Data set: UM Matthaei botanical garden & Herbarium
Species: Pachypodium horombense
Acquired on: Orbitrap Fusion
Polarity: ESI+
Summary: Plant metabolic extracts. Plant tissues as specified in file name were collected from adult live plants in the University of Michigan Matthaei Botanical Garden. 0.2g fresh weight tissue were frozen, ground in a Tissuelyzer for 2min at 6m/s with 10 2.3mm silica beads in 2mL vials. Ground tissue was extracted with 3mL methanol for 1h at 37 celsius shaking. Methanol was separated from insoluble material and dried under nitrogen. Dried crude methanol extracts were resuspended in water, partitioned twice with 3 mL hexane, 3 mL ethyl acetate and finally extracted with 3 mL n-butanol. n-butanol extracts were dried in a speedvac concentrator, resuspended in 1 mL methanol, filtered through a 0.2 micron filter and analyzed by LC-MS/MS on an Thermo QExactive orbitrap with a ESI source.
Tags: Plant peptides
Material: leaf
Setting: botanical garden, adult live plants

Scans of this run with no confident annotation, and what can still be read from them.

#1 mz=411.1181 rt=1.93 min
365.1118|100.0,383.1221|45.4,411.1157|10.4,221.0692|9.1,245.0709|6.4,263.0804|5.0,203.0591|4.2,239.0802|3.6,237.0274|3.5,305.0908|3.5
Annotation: Reads as metal adduct ion. Estimated probability 0.68.

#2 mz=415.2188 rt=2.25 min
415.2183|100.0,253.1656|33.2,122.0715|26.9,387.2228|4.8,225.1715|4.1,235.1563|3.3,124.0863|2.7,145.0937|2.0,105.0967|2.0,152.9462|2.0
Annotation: Neutral losses: CO to 387.2228, C6H10O5 to 253.1656, C6H12O6 to 235.1563. By mass alone: 124.0863 C6H10N3+. Tentative formulas, best first: C18H31N4O7+ (score 0.23, explains 73%).

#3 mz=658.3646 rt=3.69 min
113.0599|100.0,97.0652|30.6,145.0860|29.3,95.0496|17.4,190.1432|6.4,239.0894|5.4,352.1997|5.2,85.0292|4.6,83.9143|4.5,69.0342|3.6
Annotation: By mass alone: 113.0599 C6H9O2+, 97.0652 C6H9O+, 95.0496 C6H7O+.
